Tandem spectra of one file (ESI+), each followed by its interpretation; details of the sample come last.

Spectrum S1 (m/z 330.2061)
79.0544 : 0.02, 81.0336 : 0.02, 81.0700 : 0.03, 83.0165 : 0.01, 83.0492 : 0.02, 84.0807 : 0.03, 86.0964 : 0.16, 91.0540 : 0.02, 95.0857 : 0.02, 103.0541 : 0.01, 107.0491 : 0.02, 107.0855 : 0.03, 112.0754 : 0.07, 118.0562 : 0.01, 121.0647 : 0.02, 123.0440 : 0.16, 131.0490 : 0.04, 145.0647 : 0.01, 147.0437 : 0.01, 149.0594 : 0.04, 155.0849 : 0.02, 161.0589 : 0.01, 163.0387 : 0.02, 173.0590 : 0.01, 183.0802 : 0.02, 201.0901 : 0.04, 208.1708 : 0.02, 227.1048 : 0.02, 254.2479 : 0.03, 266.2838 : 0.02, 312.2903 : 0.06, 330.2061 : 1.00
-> Ion C20H28NO3+, likely [M+H]+ of C20H27NO3; structure open. RT 3.7 min.
Peak assignments: m/z 330.2061 C20H28NO3+ (precursor) | m/z 201.0901 C13H13O2+ | m/z 183.0802 C13H11O+ | m/z 173.0590 C11H9O2+ | m/z 163.0387 C9H7O3+ | m/z 161.0589 C10H9O2+ | m/z 155.0849 C12H11+ | m/z 149.0594 C9H9O2+ | m/z 147.0437 C9H7O2+ | m/z 145.0647 C10H9O+ | m/z 131.0490 C9H7O+ | m/z 123.0440 C7H7O2+ | m/z 121.0647 C8H9O+ | m/z 112.0754 C6H10NO+ | m/z 107.0855 C8H11+ | m/z 107.0491 C7H7O+ | m/z 103.0541 C8H7+ | m/z 95.0857 C7H11+ | m/z 91.0540 C7H7+ | m/z 86.0964 C5H12N+ | m/z 84.0807 C5H10N+ | m/z 83.0492 C5H7O+ | m/z 81.0700 C6H9+ | m/z 81.0336 C5H5O+ | m/z 79.0544 C6H7+
Structure candidates for C20H27NO3 [M+H]+, most likely first: O=C(C=CC=CCCCCc1ccc(O)c(O)c1)N1CCCCC1 (in silico), p=0.18 | something else, p=0.82

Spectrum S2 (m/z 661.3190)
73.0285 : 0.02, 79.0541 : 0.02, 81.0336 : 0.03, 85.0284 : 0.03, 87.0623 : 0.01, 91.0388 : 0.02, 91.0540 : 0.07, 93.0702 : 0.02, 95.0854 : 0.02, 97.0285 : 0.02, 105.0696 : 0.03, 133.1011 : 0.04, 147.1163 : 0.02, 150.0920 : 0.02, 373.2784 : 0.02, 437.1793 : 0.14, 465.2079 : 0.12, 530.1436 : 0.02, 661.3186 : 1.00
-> Ion C33H50NaO12+, likely [M+Na]+ of C33H50O12; structure open. RT 3.8 min.
Peak assignments: m/z 661.3186 C33H50NaO12+ (precursor) | m/z 465.2079 C22H34NaO9+ | m/z 437.1793 C22H29O9+ | m/z 105.0696 C8H9+ | m/z 97.0285 C5H5O2+ | m/z 95.0854 C7H11+ | m/z 93.0702 C7H9+ | m/z 91.0540 C7H7+ | m/z 91.0388 C3H7O3+ | m/z 85.0284 C4H5O2+ | m/z 81.0336 C5H5O+ | m/z 79.0541 C6H7+ | m/z 73.0285 C3H5O2+

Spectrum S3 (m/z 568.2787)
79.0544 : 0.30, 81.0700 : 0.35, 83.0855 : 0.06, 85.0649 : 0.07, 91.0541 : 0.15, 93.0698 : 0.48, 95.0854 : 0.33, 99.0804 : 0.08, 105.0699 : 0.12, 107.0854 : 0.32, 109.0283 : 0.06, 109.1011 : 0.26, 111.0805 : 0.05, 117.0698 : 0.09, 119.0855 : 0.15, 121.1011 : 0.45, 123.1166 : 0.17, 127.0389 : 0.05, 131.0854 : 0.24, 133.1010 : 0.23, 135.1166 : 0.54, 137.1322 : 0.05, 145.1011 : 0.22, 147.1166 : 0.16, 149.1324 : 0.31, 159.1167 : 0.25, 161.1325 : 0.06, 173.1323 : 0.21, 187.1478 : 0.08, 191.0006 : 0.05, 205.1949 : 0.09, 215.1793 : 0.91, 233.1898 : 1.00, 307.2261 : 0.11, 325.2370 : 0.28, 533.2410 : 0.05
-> A weak lead: SQMG 16:3, C25H42O11S, [M+NH4]+. RT 3.5 min.
Peak assignments: m/z 533.2410 C25H41O10S+ loss of H2O + NH3 | m/z 325.2370 C19H33O4+ | m/z 307.2261 C19H31O3+ | m/z 233.1898 C16H25O+ | m/z 215.1793 C16H23+ | m/z 205.1949 C15H25+ | m/z 191.0006 C6H7O5S+ | m/z 187.1478 C14H19+ | m/z 173.1323 C13H17+ | m/z 161.1325 C12H17+ | m/z 159.1167 C12H15+ | m/z 149.1324 C11H17+ | m/z 145.1011 C11H13+ | m/z 137.1322 C10H17+ | m/z 131.0854 C10H11+ | m/z 127.0389 C6H7O3+ | m/z 119.0855 C9H11+ | m/z 117.0698 C9H9+ | m/z 111.0805 C7H11O+ | m/z 109.1011 C8H13+ | m/z 109.0283 C6H5O2+ | m/z 107.0854 C8H11+ | m/z 105.0699 C8H9+ | m/z 99.0804 C6H11O+ | m/z 95.0854 C7H11+ | m/z 93.0698 C7H9+ | m/z 91.0541 C7H7+ | m/z 85.0649 C5H9O+ | m/z 83.0855 C6H11+ | m/z 81.0700 C6H9+ | m/z 79.0544 C6H7+

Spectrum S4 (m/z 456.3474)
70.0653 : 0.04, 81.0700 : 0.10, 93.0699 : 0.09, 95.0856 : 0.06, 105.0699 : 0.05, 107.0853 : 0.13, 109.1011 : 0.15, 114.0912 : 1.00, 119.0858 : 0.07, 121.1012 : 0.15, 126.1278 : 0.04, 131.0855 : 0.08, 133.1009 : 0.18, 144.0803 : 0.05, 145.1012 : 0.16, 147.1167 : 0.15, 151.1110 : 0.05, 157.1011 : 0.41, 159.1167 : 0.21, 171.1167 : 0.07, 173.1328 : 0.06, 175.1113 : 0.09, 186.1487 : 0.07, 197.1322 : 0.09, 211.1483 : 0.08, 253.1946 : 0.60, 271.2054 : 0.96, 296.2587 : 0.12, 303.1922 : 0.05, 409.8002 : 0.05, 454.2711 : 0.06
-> Tentatively N-Acetylsolasodine, CC(=O)N1CC(C)CCC12OC1CC3C4CC=C5CC(O)CCC5(C)C4CCC3(C)C1C2C (C29H45NO3, [M+H]+). Likely class: Steroids and steroid derivatives. RT 3.7 min.
Peak assignments: m/z 296.2587 C18H34NO2+ | m/z 271.2054 C19H27O+ | m/z 253.1946 C19H25+ | m/z 211.1483 C16H19+ | m/z 197.1322 C15H17+ | m/z 186.1487 C10H20NO2+ | m/z 175.1113 C12H15O+ | m/z 173.1328 C13H17+ | m/z 171.1167 C13H15+ | m/z 159.1167 C12H15+ | m/z 157.1011 C12H13+ | m/z 151.1110 C10H15O+ | m/z 145.1012 C11H13+ | m/z 144.0803 C10H10N+ | m/z 131.0855 C10H11+ | m/z 126.1278 C8H16N+ | m/z 119.0858 C9H11+ | m/z 114.0912 C6H12NO+ | m/z 109.1011 C8H13+ | m/z 107.0853 C8H11+ | m/z 105.0699 C8H9+ | m/z 95.0856 C7H11+ | m/z 93.0699 C7H9+ | m/z 81.0700 C6H9+ | m/z 70.0653 C4H8N+
Structure candidates for C29H45NO3 [M+H]+, most likely first: N-Acetylsolasodine, CC(=O)N1CC(C)CCC12OC1CC3C4CC=C5CC(O)CCC5(C)C4CCC3(C)C1C2C, p=0.55 | CC(=O)NCC(C)CCC1=C(C)C2C(CC3C4CC=C5CC(O)CCC5(C)C4CCC32C)O1, p=0.05 | something else, p=0.40

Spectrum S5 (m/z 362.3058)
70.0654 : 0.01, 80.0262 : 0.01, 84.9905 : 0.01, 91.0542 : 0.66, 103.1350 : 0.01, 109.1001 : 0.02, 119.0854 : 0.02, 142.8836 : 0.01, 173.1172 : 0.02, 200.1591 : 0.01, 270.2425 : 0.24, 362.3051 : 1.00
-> Tentatively C[N+](C)(CCCCCCCCCCCCCC(=O)O)Cc1ccccc1 or a related isomer (C23H40NO2, [M]+). RT 3.4 min.
Peak assignments: m/z 362.3051 C23H40NO2+ (precursor) | m/z 270.2425 C16H32NO2+ loss of C7H8 | m/z 91.0542 C7H7+
Structure candidates for C23H40NO2 [M]+, most likely first: C[N+](C)(CCCCCCCCCCCCCC(=O)O)Cc1ccccc1, p=0.57 | Benzyl-(1-ethoxycarbonyl-undecyl)-dimethyl-ammonium, CCCCCCCCCCC(C(=O)OCC)[N+](C)(C)Cc1ccccc1, p=0.03 | something else, p=0.40

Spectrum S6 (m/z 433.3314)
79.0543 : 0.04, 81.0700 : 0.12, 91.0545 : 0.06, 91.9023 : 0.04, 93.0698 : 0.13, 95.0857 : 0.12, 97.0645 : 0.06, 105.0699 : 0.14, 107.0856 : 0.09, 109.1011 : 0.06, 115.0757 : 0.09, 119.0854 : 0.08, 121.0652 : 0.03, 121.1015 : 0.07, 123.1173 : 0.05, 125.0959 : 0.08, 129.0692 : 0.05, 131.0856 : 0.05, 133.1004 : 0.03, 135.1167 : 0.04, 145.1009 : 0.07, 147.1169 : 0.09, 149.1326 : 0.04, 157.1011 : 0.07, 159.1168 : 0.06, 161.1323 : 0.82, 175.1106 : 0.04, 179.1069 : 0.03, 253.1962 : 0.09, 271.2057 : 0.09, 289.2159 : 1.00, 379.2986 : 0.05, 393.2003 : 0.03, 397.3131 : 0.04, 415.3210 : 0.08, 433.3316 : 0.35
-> Likely Chlorogenin, CC1CCC2(OC1)OC1CC3C4CC(O)C5CC(O)CCC5(C)C4CCC3(C)C1C2C or a close isomer (C27H44O4, [M+H]+). Likely class: Prenol lipids. RT 3.7 min.
Peak assignments: m/z 433.3316 C27H45O4+ (precursor) | m/z 415.3210 C27H43O3+ loss of H2O | m/z 379.2986 C27H39O+ loss of 3 H2O | m/z 289.2159 C19H29O2+ | m/z 271.2057 C19H27O+ | m/z 161.1323 C12H17+ | m/z 159.1168 C12H15+ | m/z 157.1011 C12H13+ | m/z 145.1009 C11H13+ | m/z 131.0856 C10H11+ | m/z 129.0692 C10H9+ | m/z 125.0959 C8H13O+ | m/z 119.0854 C9H11+ | m/z 115.0757 C6H11O2+ | m/z 109.1011 C8H13+ | m/z 107.0856 C8H11+ | m/z 105.0699 C8H9+ | m/z 97.0645 C6H9O+ | m/z 95.0857 C7H11+ | m/z 93.0698 C7H9+ | m/z 91.0545 C7H7+ | m/z 81.0700 C6H9+
Structure candidates for C27H44O4 [M+H]+, most likely first: Gitogenin, CC1CCC2(OC1)OC1CC3C4CCC5CC(O)C(O)CC5(C)C4CCC3(C)C1C2C, p=0.19 | CC1CCC2(OC1)OC1CC3C4CCC5C(O)C(O)CCC5(C)C4CCC3(C)C1C2C, p=0.11 | Chlorogenin, CC1CCC2(OC1)OC1CC3C4CC(O)C5CC(O)CCC5(C)C4CCC3(C)C1C2C, p=0.07 | 5beta-spirostan-1beta,3alpha-diol, CC1CCC2(OC1)OC1CC3C4CCC5CC(O)CC(O)C5(C)C4CCC3(C)C1C2C, p=0.06 | CC1CCC2(OC1)OC1CC3C4CC(O)C5CCC(O)CC5(C)C4CCC3(C)C1C2C, p=0.05 | something else, p=0.52

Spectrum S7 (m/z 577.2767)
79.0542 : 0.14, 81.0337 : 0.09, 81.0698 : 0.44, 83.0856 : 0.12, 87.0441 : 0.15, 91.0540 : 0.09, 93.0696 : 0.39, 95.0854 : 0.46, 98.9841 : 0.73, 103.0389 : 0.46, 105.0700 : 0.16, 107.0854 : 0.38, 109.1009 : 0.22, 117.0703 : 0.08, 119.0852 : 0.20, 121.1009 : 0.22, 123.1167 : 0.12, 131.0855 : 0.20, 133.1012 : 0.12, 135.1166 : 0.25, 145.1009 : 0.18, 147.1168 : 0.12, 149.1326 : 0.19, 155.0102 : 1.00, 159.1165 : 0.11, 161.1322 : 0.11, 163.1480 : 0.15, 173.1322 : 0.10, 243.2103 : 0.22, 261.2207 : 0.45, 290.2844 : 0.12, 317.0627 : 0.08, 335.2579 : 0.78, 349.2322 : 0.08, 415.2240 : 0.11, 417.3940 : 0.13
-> Ion formula probably C27H46O11P+. RT 3.8 min.
Peak assignments: m/z 415.2240 C21H36O6P+ | m/z 335.2579 C21H35O3+ | m/z 317.0627 C9H18O10P+ | m/z 261.2207 C18H29O+ | m/z 243.2103 C18H27+ | m/z 173.1322 C13H17+ | m/z 163.1480 C12H19+ | m/z 161.1322 C12H17+ | m/z 159.1165 C12H15+ | m/z 155.0102 C3H8O5P+ | m/z 149.1326 C11H17+ | m/z 145.1009 C11H13+ | m/z 131.0855 C10H11+ | m/z 119.0852 C9H11+ | m/z 117.0703 C9H9+ | m/z 109.1009 C8H13+ | m/z 107.0854 C8H11+ | m/z 105.0700 C8H9+ | m/z 103.0389 C4H7O3+ | m/z 98.9841 H4O4P+ | m/z 95.0854 C7H11+ | m/z 93.0696 C7H9+ | m/z 91.0540 C7H7+ | m/z 87.0441 C4H7O2+ | m/z 83.0856 C6H11+ | m/z 81.0698 C6H9+ | m/z 81.0337 C5H5O+ | m/z 79.0542 C6H7+

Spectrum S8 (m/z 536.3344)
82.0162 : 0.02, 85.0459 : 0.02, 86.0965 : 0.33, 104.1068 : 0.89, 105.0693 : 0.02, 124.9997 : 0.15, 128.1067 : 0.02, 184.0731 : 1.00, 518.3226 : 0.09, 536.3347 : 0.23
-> A weak lead: LPC 18:2;O, C26H50NO8P, [M+H]+. RT 3.7 min.
Peak assignments: m/z 536.3347 C26H51NO8P+ (precursor) | m/z 518.3226 C26H49NO7P+ loss of H2O | m/z 184.0731 C5H15NO4P+ | m/z 124.9997 C2H6O4P+ | m/z 104.1068 C5H14NO+ | m/z 86.0965 C5H12N+

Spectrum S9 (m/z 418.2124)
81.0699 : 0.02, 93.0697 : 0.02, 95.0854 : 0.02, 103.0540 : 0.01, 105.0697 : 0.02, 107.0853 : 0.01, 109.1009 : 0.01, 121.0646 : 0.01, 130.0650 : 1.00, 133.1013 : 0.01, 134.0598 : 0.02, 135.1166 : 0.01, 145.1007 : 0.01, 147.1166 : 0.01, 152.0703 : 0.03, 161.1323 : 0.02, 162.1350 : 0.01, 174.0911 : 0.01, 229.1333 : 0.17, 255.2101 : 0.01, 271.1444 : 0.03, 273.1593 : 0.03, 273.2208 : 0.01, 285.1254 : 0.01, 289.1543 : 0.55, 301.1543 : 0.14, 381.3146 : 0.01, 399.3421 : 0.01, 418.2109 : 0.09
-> Ion C25H28N3O3+, likely [M+H]+ of C25H27N3O3; structure open. RT 3.6 min.
Peak assignments: m/z 418.2109 C25H28N3O3+ (precursor) | m/z 301.1543 C17H21N2O3+ | m/z 289.1543 C16H21N2O3+ | m/z 229.1333 C14H17N2O+ | m/z 130.0650 C9H8N+

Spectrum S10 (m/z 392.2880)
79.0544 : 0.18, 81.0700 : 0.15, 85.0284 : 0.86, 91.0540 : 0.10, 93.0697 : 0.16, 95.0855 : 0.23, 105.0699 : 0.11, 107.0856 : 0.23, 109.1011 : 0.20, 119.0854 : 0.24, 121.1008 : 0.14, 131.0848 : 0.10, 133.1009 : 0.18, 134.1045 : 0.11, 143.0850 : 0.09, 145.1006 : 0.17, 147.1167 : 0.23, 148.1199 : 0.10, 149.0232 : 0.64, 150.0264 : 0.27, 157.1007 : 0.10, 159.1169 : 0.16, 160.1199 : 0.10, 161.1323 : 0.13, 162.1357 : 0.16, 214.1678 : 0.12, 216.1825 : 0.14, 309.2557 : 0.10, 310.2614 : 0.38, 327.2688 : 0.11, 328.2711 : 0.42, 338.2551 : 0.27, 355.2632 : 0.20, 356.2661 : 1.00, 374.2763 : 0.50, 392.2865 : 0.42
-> Mass differences fit H2O to 374.2763, 2 H2O to 356.2661, 3 H2O to 338.2551, CH2O2 + H2O to 328.2711. Small ions: 161.1323 C12H17+, 159.1169 C12H15+, 157.1007 C12H13+, 145.1006 C11H13+, 143.0850 C11H11+, 119.0854 C9H11+, 109.1011 C8H13+, 107.0856 C8H11+, 105.0699 C8H9+, 95.0855 C7H11+, 93.0697 C7H9+, 91.0540 C7H7+, 85.0284 C4H5O2+, 81.0700 C6H9+, 79.0544 C6H7+. Candidate ion formulas, none certain: C20H39N3NaO3+ 0.17. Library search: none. RT 3.7 min.

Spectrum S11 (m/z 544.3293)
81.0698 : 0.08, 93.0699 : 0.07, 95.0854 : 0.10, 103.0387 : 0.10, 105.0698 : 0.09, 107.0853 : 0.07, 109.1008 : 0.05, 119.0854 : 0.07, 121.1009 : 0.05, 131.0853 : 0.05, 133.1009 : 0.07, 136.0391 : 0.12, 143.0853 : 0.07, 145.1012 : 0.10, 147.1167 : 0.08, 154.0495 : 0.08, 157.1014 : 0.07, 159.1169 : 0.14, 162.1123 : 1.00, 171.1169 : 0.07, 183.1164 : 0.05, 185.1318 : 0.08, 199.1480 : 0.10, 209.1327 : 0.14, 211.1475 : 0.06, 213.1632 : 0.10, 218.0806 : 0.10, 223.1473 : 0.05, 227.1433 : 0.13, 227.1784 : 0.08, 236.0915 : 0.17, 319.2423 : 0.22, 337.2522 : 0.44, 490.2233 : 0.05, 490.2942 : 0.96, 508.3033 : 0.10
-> Ion C31H46NO7+, likely [M+H]+ of C31H45NO7; structure open. Likely class: Steroids and steroid derivatives. RT 3.6 min.
Peak assignments: m/z 490.2942 C31H40NO4+ loss of 3 H2O | m/z 337.2522 C24H33O+ | m/z 319.2423 C24H31+ | m/z 236.0915 C12H14NO4+ | m/z 227.1784 C17H23+ | m/z 227.1433 C16H19O+ | m/z 223.1473 C17H19+ | m/z 218.0806 C12H12NO3+ | m/z 213.1632 C16H21+ | m/z 211.1475 C16H19+ | m/z 209.1327 C16H17+ | m/z 199.1480 C15H19+ | m/z 185.1318 C14H17+ | m/z 183.1164 C14H15+ | m/z 171.1169 C13H15+ | m/z 162.1123 C7H16NO3+ | m/z 159.1169 C12H15+ | m/z 157.1014 C12H13+ | m/z 154.0495 C7H8NO3+ | m/z 145.1012 C11H13+ | m/z 143.0853 C11H11+ | m/z 136.0391 C7H6NO2+ | m/z 131.0853 C10H11+ | m/z 119.0854 C9H11+ | m/z 109.1008 C8H13+ | m/z 107.0853 C8H11+ | m/z 105.0698 C8H9+ | m/z 103.0387 C4H7O3+ | m/z 95.0854 C7H11+ | m/z 93.0699 C7H9+ | m/z 81.0698 C6H9+
Structure candidates for C31H45NO7 [M+H]+, most likely first: CC(CCC(=O)Nc1ccc(O)c(C(=O)O)c1)C1CCC2C3C(O)CC4CC(O)CCC4(C)C3CC(O)C12C (in silico), p=0.17 | something else, p=0.83

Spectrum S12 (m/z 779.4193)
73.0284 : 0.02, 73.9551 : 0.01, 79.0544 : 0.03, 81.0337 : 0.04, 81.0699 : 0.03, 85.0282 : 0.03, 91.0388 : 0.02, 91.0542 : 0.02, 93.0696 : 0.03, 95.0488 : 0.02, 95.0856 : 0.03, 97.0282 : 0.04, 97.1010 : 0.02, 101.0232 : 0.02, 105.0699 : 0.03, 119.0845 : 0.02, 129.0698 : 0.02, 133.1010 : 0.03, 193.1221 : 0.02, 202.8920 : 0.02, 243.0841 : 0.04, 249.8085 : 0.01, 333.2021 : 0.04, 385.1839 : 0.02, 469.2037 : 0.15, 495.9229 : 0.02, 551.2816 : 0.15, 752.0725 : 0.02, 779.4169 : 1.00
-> Ion formula probably C39H64NaO14+. RT 3.7 min.
Peak assignments: m/z 779.4169 C39H64NaO14+ (precursor) | m/z 551.2816 C27H44NaO10+ | m/z 469.2037 C21H34NaO10+ | m/z 385.1839 C17H30NaO8+ | m/z 243.0841 C9H16NaO6+ | m/z 193.1221 C12H17O2+ | m/z 129.0698 C10H9+ | m/z 119.0845 C9H11+ | m/z 105.0699 C8H9+ | m/z 101.0232 C4H5O3+ | m/z 97.1010 C7H13+ | m/z 97.0282 C5H5O2+ | m/z 95.0856 C7H11+ | m/z 95.0488 C6H7O+ | m/z 93.0696 C7H9+ | m/z 91.0542 C7H7+ | m/z 91.0388 C3H7O3+ | m/z 85.0282 C4H5O2+ | m/z 81.0699 C6H9+ | m/z 81.0337 C5H5O+ | m/z 79.0544 C6H7+ | m/z 73.0284 C3H5O2+

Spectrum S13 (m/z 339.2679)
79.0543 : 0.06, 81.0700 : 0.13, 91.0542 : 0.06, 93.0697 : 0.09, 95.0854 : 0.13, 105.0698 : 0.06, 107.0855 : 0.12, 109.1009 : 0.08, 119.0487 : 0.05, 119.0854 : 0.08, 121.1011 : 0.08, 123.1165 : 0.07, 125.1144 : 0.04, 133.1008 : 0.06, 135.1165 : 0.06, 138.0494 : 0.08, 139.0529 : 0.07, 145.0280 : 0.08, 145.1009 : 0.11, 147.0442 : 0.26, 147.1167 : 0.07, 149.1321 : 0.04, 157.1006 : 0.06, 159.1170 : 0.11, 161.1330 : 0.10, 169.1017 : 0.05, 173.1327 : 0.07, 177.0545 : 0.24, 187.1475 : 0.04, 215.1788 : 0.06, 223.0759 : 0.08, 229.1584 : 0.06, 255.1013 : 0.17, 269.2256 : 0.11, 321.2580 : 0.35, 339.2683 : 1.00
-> Ion formula probably C24H35O+. Possibly formed in the source. RT 3.9 min.
Peak assignments: m/z 339.2683 C24H35O+ (precursor) | m/z 321.2580 C24H33+ loss of H2O | m/z 269.2256 C20H29+ loss of C4H6O | m/z 229.1584 C16H21O+ | m/z 215.1788 C16H23+ | m/z 187.1475 C14H19+ | m/z 173.1327 C13H17+ | m/z 169.1017 C13H13+ | m/z 161.1330 C12H17+ | m/z 159.1170 C12H15+ | m/z 157.1006 C12H13+ | m/z 149.1321 C11H17+ | m/z 145.1009 C11H13+ | m/z 119.0854 C9H11+ | m/z 119.0487 C8H7O+ | m/z 109.1009 C8H13+ | m/z 107.0855 C8H11+ | m/z 105.0698 C8H9+ | m/z 95.0854 C7H11+ | m/z 93.0697 C7H9+ | m/z 91.0542 C7H7+ | m/z 81.0700 C6H9+ | m/z 79.0543 C6H7+

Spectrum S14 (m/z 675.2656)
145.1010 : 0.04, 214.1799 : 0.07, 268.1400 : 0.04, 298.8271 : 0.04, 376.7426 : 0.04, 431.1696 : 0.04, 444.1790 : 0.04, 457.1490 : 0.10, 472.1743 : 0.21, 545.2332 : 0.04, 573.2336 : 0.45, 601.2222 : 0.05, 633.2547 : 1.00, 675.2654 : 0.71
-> Mass differences fit C2H2O to 633.2547. No confident formula. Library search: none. RT 3.6 min.

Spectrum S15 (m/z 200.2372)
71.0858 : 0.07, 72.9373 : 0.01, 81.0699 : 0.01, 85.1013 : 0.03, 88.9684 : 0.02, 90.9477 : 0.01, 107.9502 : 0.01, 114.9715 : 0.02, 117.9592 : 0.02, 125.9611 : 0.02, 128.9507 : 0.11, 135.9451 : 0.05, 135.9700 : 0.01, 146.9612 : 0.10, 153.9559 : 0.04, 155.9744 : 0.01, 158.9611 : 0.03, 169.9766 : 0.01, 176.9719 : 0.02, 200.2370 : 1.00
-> Ion formula probably C13H30N+. This spectrum alone may not be enough to confirm it. RT 3.7 min.

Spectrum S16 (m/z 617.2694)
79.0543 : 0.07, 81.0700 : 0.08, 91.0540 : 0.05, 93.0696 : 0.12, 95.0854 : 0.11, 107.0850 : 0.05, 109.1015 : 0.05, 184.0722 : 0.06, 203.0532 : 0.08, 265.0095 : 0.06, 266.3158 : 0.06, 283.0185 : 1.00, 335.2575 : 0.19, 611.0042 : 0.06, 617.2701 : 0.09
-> A weak lead: LPI 18:3, C27H47O12P, [M+Na]+. RT 3.8 min.
Peak assignments: m/z 617.2701 C27H47NaO12P+ (precursor) | m/z 335.2575 C21H35O3+ | m/z 283.0185 C6H13NaO9P+ | m/z 203.0532 C6H12NaO6+ | m/z 109.1015 C8H13+ | m/z 107.0850 C8H11+ | m/z 95.0854 C7H11+ | m/z 93.0696 C7H9+ | m/z 91.0540 C7H7+ | m/z 81.0700 C6H9+ | m/z 79.0543 C6H7+

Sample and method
The study covers: Homo sapiens, Solanum lycopersicum
Mass spectrometer: Q Exactive
Study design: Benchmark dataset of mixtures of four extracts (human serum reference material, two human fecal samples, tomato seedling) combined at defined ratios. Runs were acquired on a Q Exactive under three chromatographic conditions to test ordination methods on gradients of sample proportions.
This injection: extract: 70/30 methanol/water, SPE; group: mixture percent fecal 1_fecal 2_tomato_serum: 25_0_75_0; method: C18-RTshift chromatography, positive mode, Q Exactive; material: mixture of extracts
Dataset: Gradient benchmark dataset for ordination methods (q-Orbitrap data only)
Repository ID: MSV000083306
